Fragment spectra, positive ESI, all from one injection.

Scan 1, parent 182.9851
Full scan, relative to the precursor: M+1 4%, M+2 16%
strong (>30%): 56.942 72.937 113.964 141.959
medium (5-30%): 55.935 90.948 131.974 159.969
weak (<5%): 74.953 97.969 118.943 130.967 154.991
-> Reads as inorganic or metal-containing ion. Estimated probability 0.80. It comes off at 195 s. Energy setting: 57.

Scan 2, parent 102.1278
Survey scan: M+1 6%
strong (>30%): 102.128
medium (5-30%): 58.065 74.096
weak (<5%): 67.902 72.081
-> Mass differences fit C2H4 to 74.096. Peaks explained: 74.096 C4H12N+, 72.081 C4H10N+, 58.065 C3H8N+. Likely Triethylamine, CCN(CC)CC (C6H15N, [M+H]+). Class: Organonitrogen compounds. Estimated probability 0.77. It comes off at 195 s. Energy setting: 57.
Chance of each structure for C6H15N [M+H]+: Triethylamine, CCN(CC)CC (77%); none of these (23%)

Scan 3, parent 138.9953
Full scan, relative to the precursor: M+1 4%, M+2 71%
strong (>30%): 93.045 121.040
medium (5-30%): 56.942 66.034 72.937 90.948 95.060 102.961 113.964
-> Reads as inorganic or metal-containing ion. This scan alone may not settle the call. Estimated probability 0.78. It comes off at 195 s. Energy setting: 57.

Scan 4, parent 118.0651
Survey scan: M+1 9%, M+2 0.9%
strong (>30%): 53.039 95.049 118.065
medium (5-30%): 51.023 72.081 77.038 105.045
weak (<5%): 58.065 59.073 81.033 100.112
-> Composition C8H8N+; not identified further. It comes off at 196 s. Energy setting: 57.

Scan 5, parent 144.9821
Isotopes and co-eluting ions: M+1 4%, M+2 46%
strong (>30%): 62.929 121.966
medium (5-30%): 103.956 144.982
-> Reads as inorganic or metal-containing ion. Estimated probability 0.80. It comes off at 196 s. Energy setting: 57.

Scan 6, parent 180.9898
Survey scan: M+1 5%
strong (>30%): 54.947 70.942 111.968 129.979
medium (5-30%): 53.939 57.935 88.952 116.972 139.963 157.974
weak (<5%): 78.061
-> Reads as inorganic or metal-containing ion. Estimated probability 0.80. It comes off at 196 s. Energy setting: 57.

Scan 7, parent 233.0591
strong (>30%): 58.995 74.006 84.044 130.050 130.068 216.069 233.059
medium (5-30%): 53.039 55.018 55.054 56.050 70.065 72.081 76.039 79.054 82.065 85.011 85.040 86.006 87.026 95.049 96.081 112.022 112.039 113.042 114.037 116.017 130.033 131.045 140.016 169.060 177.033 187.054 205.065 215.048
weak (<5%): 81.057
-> Tentative composition C8H13N2O4S+. Class: Carboxylic acids and derivatives. Estimated probability 0.65. The spectrum may be mixed. It comes off at 197 s. Energy setting: 57.

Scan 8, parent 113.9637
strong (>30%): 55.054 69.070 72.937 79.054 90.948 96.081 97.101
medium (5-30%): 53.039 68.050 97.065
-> Likely iron adduct ion: FeC2H4NO+. This scan alone may not settle the call. Estimated probability 0.95. The spectrum may be mixed. It comes off at 197 s. Energy setting: 57.

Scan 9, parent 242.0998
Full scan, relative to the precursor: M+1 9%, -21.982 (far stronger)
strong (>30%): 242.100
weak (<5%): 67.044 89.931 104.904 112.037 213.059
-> Tentative composition C9H17NNaO5+. It comes off at 197 s. Energy setting: 57.

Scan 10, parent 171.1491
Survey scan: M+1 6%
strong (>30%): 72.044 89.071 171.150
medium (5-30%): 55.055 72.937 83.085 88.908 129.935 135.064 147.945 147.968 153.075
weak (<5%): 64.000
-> Likely 3-Cyclohexyl-1,1-dimethylurea, CN(C)C(=O)NC1CCCCC1 (C9H18N2O, [M+H]+). Estimated probability 0.71. It comes off at 197 s. Energy setting: 57.
Chance of each structure for C9H18N2O [M+H]+: 3-Cyclohexyl-1,1-dimethylurea, CN(C)C(=O)NC1CCCCC1 (71%); none of these (29%)

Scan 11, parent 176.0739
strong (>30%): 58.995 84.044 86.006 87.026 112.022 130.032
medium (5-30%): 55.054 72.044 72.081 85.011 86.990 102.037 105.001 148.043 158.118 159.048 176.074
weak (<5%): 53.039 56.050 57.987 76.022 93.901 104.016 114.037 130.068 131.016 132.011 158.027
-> Mass differences fit C2H6O to 130.032. Fragment formulas: 130.032 C5H8NOS+, 86.006 C3H4NS+, 84.044 C4H6NO+, 58.995 C2H3S+. C7H14NO2S+; most likely C7H13NO2S as [M+H]+. No structure assigned. Class: Carboxylic acids and derivatives. Estimated probability 0.82. The spectrum may be mixed. It comes off at 197 s. Energy setting: 57.
Chance of each structure for C7H13NO2S [M+H]+: 2-propyl-1,3-thiazolidine-4-carboxylic acid, CCCC1NC(C(=O)O)CS1 (18%); 2-propan-2-yl-1,3-thiazolidine-4-carboxylic acid, CC(C)C1NC(C(=O)O)CS1 (7%); none of these (75%)

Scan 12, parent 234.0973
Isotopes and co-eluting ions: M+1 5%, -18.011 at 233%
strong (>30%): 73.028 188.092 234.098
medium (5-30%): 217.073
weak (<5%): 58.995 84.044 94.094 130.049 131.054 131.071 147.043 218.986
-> Mass differences fit CH2O2 to 188.092. C9H16NO6+; most likely C9H15NO6 as [M+H]+. No structure assigned. Class: Carboxylic acids and derivatives. Estimated probability 0.77. It comes off at 197 s. Energy setting: 57.
Chance of each structure for C9H15NO6 [M+H]+: 2-[bis(2-formyloxyethyl)amino]ethyl formate, O=COCCN(CCOC=O)CCOC=O (13%); 3-[bis(2-carboxyethyl)amino]propanoic acid, O=C(O)CCN(CCC(=O)O)CCC(=O)O (5%); none of these (82%)

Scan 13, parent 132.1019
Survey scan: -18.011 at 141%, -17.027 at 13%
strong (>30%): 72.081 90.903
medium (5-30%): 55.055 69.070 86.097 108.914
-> Mass differences fit CH2O2 to 86.097, C2H4O2 to 72.081. C6H14NO2+; most likely C6H13NO2 as [M+H]+. No structure assigned. Some main peaks are unassigned, so the spectrum may be mixed. It comes off at 198 s. Energy setting: 57.

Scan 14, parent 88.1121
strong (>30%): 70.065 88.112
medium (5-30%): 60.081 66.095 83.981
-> Mass differences fit C2H4 to 60.081. Composition C5H14N+; not identified further. This scan alone may not settle the call. It comes off at 198 s. Energy setting: 57.

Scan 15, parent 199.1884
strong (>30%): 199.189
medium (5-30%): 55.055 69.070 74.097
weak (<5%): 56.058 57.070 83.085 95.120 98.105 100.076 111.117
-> [M+H]+ of C12H23NO; best candidate, uncertain: Azacyclotridecan-2-one, O=C1CCCCCCCCCCCN1. The selected precursor is its M+1 isotope peak. Estimated probability 0.70. It comes off at 198 s. Energy setting: 57.

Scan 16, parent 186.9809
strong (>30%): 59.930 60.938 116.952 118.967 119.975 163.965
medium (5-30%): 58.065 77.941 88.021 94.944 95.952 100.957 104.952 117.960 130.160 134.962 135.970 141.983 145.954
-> Reads as inorganic or metal-containing ion. Estimated probability 0.80. It comes off at 199 s. Energy setting: 57.

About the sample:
Source: Homo sapiens; Rickettsia parkeri
Instrument: Thermo Q Exactive HF hybrid Orbitrap
Run details: strain: A549; material: A549 cells; treatment: Rickettsia parkeri infection; time: 4 days; genotype: Rickettsia parkeri & human
Data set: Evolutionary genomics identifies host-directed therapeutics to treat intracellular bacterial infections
